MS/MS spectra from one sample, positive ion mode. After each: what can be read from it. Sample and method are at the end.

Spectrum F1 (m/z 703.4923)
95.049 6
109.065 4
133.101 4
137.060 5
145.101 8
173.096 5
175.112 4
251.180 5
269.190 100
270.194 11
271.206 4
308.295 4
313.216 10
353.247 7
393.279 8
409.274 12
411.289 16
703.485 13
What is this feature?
Small ions: 145.101 C11H13+, 95.049 C6H7O+. RT 9.1 min.

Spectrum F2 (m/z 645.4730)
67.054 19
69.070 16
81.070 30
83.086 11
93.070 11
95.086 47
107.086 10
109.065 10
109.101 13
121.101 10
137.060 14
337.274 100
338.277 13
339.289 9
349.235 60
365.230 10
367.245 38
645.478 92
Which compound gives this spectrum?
Small ions: 109.101 C8H13+, 109.065 C7H9O+, 107.086 C8H11+, 95.086 C7H11+, 93.070 C7H9+, 83.086 C6H11+, 81.070 C6H9+, 69.070 C5H9+, 67.054 C5H7+. RT 9.1 min.

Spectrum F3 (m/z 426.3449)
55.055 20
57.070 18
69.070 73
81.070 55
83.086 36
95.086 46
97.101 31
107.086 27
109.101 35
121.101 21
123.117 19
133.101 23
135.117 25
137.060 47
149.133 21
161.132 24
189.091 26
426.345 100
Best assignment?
Ion formula probably C29H45O2+. What was isolated is the M+1 isotope of that ion. Estimated probability 0.68. RT 9.1 min.

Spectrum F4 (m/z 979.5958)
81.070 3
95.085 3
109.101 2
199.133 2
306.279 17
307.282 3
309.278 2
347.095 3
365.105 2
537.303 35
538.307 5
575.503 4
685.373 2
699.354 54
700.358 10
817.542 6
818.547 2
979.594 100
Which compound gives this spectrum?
Neutral losses: C6H10O5 to 817.542. Small ions: 95.085 C7H11+, 81.070 C6H9+. RT 9.1 min.

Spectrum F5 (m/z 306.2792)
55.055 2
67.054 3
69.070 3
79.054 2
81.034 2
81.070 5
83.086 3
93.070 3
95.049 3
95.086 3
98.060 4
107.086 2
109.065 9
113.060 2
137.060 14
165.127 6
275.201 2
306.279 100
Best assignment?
Small ions: 165.127 C11H17O+, 109.065 C7H9O+, 107.086 C8H11+, 98.060 C5H8NO+, 95.086 C7H11+, 95.049 C6H7O+, 93.070 C7H9+, 83.086 C6H11+, 81.070 C6H9+, 81.034 C5H5O+, 79.054 C6H7+, 69.070 C5H9+, 67.054 C5H7+, 55.055 C4H7+. RT 9.1 min.

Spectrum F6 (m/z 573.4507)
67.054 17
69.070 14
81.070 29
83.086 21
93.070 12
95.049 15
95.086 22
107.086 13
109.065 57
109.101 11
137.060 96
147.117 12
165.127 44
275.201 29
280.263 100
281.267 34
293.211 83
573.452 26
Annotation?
Ion formula probably C36H61O5+. Estimated probability 0.77. RT 9.1 min.
Annotated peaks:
  67.054 C5H7+
  69.070 C5H9+
  81.070 C6H9+
  83.086 C6H11+
  93.070 C7H9+
  95.049 C6H7O+
  95.086 C7H11+
  107.086 C8H11+
  109.065 C7H9O+
  109.101 C8H13+
  137.060 C8H9O2+
  147.117 C11H15+
  165.127 C11H17O+
  275.201 C18H27O2+
  293.211 C18H29O3+
  573.452 precursor

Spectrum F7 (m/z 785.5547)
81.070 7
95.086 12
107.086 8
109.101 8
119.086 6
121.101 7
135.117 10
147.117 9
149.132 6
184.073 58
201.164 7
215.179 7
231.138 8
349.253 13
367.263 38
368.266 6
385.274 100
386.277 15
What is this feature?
Small ions: 149.132 C11H17+, 147.117 C11H15+, 135.117 C10H15+, 119.086 C9H11+, 109.101 C8H13+, 107.086 C8H11+, 95.086 C7H11+, 81.070 C6H9+. RT 9.2 min.

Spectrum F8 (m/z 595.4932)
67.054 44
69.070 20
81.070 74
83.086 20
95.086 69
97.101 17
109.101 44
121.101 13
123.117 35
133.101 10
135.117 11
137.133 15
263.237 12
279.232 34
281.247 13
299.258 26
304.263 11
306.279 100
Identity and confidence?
Ion C36H67O6+, likely [M+H]+ of C36H66O6; structure open. Estimated probability 0.79. RT 9.2 min.
Annotated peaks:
  67.054 C5H7+
  69.070 C5H9+
  81.070 C6H9+
  83.086 C6H11+
  95.086 C7H11+
  97.101 C7H13+
  109.101 C8H13+
  123.117 C9H15+
  135.117 C10H15+
  137.133 C10H17+
  263.237 C18H31O+
  279.232 C18H31O2+
  281.247 C18H33O2+
  299.258 C18H35O3+

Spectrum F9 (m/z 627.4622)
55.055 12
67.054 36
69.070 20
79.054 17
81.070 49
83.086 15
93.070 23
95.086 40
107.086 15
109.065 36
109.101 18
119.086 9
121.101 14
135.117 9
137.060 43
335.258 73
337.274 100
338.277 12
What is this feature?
Ion formula probably C39H63O6+. A better scan would help confirm this. Estimated probability 0.78. RT 9.2 min.
Annotated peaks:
  55.055 C4H7+
  67.054 C5H7+
  69.070 C5H9+
  79.054 C6H7+
  81.070 C6H9+
  83.086 C6H11+
  93.070 C7H9+
  95.086 C7H11+
  107.086 C8H11+
  109.065 C7H9O+
  109.101 C8H13+
  119.086 C9H11+
  135.117 C10H15+
  137.060 C8H9O2+
  335.258 C21H35O3+
  337.274 C21H37O3+

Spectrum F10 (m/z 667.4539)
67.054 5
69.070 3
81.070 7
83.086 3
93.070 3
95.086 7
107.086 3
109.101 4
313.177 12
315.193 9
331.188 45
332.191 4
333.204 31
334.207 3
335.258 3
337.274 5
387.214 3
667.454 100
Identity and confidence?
Small ions: 109.101 C8H13+, 107.086 C8H11+, 95.086 C7H11+, 93.070 C7H9+, 83.086 C6H11+, 81.070 C6H9+, 69.070 C5H9+, 67.054 C5H7+. Ranked ion formulas (unconfirmed): C39H64NaO7+ (score 0.19, explains 92%). RT 9.2 min.

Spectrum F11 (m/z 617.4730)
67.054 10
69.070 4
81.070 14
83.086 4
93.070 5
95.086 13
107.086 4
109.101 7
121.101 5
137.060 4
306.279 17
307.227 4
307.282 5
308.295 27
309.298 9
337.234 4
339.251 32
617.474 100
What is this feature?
Ion formula probably C36H66NaO6+. A better scan would help confirm this. Estimated probability 0.54. RT 9.2 min.
Annotated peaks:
  67.054 C5H7+
  69.070 C5H9+
  81.070 C6H9+
  83.086 C6H11+
  93.070 C7H9+
  95.086 C7H11+
  107.086 C8H11+
  109.101 C8H13+
  137.060 C8H9O2+
  307.227 C19H31O3+
  337.234 C18H34NaO4+
  339.251 C18H36NaO4+
  617.474 precursor

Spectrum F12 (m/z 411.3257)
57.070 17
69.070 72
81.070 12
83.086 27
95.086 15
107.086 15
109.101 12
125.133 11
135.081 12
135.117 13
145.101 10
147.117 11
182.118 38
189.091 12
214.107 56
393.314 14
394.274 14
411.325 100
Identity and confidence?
Composition C28H43O2+; not identified further. A better scan would help confirm this. Estimated probability 0.97. RT 9.2 min.
Annotated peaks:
  57.070 C4H9+
  69.070 C5H9+
  81.070 C6H9+
  83.086 C6H11+
  95.086 C7H11+
  107.086 C8H11+
  109.101 C8H13+
  125.133 C9H17+
  135.081 C9H11O+
  135.117 C10H15+
  145.101 C11H13+
  147.117 C11H15+
  189.091 C12H13O2+
  393.314 C28H41O+
  411.325 precursor
Possible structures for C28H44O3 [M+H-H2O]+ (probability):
  0.08 Ergosterol peroxide, CC(C)C(C)C=CC(C)C1CCC2C1(C)CCC1C23C=CC2(CC(O)CCC12C)OO3
  0.04 CC(C)C(C)C=CC(C)C1CCC2C(=CC3OOCC4=C3CC(O)CC4)CCCC21C
  0.88 other

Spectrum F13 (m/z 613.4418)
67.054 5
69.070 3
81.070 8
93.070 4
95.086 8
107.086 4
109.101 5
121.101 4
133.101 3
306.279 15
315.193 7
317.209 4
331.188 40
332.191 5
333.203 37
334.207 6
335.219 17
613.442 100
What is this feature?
Small ions: 109.101 C8H13+, 107.086 C8H11+, 95.086 C7H11+, 93.070 C7H9+, 81.070 C6H9+, 69.070 C5H9+, 67.054 C5H7+. RT 9.2 min.

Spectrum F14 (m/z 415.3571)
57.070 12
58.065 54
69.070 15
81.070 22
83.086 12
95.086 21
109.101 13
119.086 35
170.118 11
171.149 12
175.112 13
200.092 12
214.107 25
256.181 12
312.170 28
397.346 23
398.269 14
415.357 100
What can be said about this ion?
Ion C28H47O2+, likely [M+H]+ of C28H46O2; structure open. Estimated probability 0.80. RT 9.2 min.
Annotated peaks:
  57.070 C4H9+
  69.070 C5H9+
  81.070 C6H9+
  83.086 C6H11+
  95.086 C7H11+
  109.101 C8H13+
  119.086 C9H11+
  175.112 C12H15O+
  397.346 C28H45O+
  415.357 precursor
Possible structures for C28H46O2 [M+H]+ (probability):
  0.10 CC(C)C(C)CCC(C)C1CCC2C3C(C=O)=C4CC(O)CCC4(C)C3CCC12C
  0.03 CCC(CCCC1CCC2C3C(=O)C=C4CC(O)CCC4(C)C3CCC12C)C(C)C
  0.87 other

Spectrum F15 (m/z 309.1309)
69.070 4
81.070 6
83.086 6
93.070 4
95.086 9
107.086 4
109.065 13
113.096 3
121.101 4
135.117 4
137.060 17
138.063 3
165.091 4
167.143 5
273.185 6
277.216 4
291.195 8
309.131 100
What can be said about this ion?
Ion formula probably C14H22NaO6+. Estimated probability 0.56. RT 9.2 min.
Annotated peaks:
  69.070 C5H9+
  81.070 C6H9+
  83.086 C6H11+
  93.070 C7H9+
  95.086 C7H11+
  107.086 C8H11+
  109.065 C7H9O+
  113.096 C7H13O+
  135.117 C10H15+
  137.060 C8H9O2+
  165.091 C10H13O2+
  167.143 C11H19O+
  309.131 precursor

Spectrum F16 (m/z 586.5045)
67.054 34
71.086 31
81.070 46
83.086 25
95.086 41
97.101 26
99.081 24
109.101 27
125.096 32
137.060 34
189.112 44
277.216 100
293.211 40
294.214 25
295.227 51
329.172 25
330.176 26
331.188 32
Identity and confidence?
Ion C34H68NO6+, likely [M+NH4]+ of C34H64O6; structure open. A better scan would help confirm this. Estimated probability 0.90. RT 9.2 min.
Annotated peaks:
  67.054 C5H7+
  71.086 C5H11+
  81.070 C6H9+
  83.086 C6H11+
  95.086 C7H11+
  97.101 C7H13+
  99.081 C6H11O+
  109.101 C8H13+
  125.096 C8H13O+
  137.060 C8H9O2+
  189.112 C9H17O4+
  277.216 C18H29O2+
  293.211 C18H29O3+
  295.227 C18H31O3+

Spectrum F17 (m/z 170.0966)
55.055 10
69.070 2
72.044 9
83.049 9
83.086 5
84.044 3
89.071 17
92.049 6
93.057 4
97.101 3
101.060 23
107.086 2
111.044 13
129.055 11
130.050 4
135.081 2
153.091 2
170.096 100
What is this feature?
Composition C12H12N+; not identified further. RT 9.2 min.

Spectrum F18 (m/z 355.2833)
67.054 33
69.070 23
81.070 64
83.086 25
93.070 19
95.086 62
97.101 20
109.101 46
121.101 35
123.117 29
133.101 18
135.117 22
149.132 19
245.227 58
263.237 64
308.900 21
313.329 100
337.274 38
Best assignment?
Composition C21H39O4+; not identified further. Estimated probability 1.00. RT 9.2 min.
Annotated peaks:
  67.054 C5H7+
  69.070 C5H9+
  81.070 C6H9+
  83.086 C6H11+
  93.070 C7H9+
  95.086 C7H11+
  97.101 C7H13+
  109.101 C8H13+
  123.117 C9H15+
  135.117 C10H15+
  149.132 C11H17+
  245.227 C18H29+
  263.237 C18H31O+
  337.274 C21H37O3+

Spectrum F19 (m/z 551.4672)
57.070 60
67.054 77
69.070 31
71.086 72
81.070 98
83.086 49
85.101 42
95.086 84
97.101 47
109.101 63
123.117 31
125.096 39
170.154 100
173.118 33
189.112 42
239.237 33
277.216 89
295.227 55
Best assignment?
Small ions: 173.118 C9H17O3+, 170.154 C10H20NO+, 125.096 C8H13O+, 123.117 C9H15+, 109.101 C8H13+, 97.101 C7H13+, 95.086 C7H11+, 85.101 C6H13+, 83.086 C6H11+, 81.070 C6H9+, 71.086 C5H11+, 69.070 C5H9+, 67.054 C5H7+, 57.070 C4H9+. RT 9.2 min.

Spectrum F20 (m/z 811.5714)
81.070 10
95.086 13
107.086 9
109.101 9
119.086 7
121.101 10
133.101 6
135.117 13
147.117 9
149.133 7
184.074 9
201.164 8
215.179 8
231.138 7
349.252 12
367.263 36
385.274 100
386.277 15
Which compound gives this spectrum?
Small ions: 149.133 C11H17+, 147.117 C11H15+, 135.117 C10H15+, 119.086 C9H11+, 109.101 C8H13+, 107.086 C8H11+, 95.086 C7H11+, 81.070 C6H9+. RT 9.3 min.

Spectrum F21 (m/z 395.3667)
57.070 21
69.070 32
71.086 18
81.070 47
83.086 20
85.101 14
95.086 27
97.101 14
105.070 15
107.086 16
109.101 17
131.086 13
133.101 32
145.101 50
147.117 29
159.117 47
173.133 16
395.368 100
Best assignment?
Ion C29H47+, likely [M+H-2H2O]+ of C29H50O2; structure open. Estimated probability 0.86. RT 9.3 min.
Annotated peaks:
  57.070 C4H9+
  69.070 C5H9+
  71.086 C5H11+
  81.070 C6H9+
  83.086 C6H11+
  85.101 C6H13+
  95.086 C7H11+
  97.101 C7H13+
  105.070 C8H9+
  107.086 C8H11+
  109.101 C8H13+
  131.086 C10H11+
  145.101 C11H13+
  147.117 C11H15+
  159.117 C12H15+
  173.133 C13H17+
  395.368 precursor

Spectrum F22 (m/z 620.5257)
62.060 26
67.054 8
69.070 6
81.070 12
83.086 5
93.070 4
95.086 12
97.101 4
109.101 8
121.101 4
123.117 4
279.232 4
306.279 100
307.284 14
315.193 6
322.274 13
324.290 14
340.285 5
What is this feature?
Ion formula probably C38H70NO5+. Estimated probability 0.87. RT 9.3 min.
Annotated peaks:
  62.060 C2H8NO+
  67.054 C5H7+
  69.070 C5H9+
  81.070 C6H9+
  83.086 C6H11+
  93.070 C7H9+
  95.086 C7H11+
  97.101 C7H13+
  109.101 C8H13+
  123.117 C9H15+
  279.232 C18H31O2+
  306.279 C20H36NO+
  322.274 C20H36NO2+
  324.290 C20H38NO2+
  340.285 C20H38NO3+

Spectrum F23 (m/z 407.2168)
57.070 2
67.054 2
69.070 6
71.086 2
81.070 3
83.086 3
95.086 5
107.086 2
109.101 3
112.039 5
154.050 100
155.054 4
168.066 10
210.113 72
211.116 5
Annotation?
Small ions: 168.066 C8H10NO3+, 154.050 C7H8NO3+, 69.070 C5H9+. RT 9.3 min.

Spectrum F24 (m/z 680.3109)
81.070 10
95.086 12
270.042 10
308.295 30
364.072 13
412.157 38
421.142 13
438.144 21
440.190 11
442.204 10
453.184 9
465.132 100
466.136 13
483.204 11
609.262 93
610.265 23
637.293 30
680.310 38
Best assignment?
Small ions: 95.086 C7H11+, 81.070 C6H9+. RT 9.3 min.

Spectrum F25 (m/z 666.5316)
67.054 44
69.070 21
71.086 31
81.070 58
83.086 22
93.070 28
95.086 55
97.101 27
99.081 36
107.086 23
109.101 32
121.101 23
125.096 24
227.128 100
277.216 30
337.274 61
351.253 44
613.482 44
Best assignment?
Ion formula probably C39H72NO7+. Another ion of the same compound would help confirm this. Estimated probability 0.51. RT 9.3 min.
Annotated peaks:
  67.054 C5H7+
  69.070 C5H9+
  71.086 C5H11+
  81.070 C6H9+
  83.086 C6H11+
  93.070 C7H9+
  95.086 C7H11+
  97.101 C7H13+
  99.081 C6H11O+
  107.086 C8H11+
  109.101 C8H13+
  125.096 C8H13O+
  227.128 C12H19O4+
  277.216 C18H29O2+
  337.274 C21H37O3+
  351.253 C21H35O4+
  613.482 C39H65O5+

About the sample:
Sample origin: Alternaria
Instrument: Q Exactive
Preparation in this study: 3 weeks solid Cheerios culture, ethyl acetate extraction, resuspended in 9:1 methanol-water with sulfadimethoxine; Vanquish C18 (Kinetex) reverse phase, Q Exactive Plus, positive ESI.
Extract: ethyl acetate
Method: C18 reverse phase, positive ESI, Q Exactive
Material: fungal culture extract
Time: 3 weeks
Dataset: Chemical and Genetic Fungal Diversity
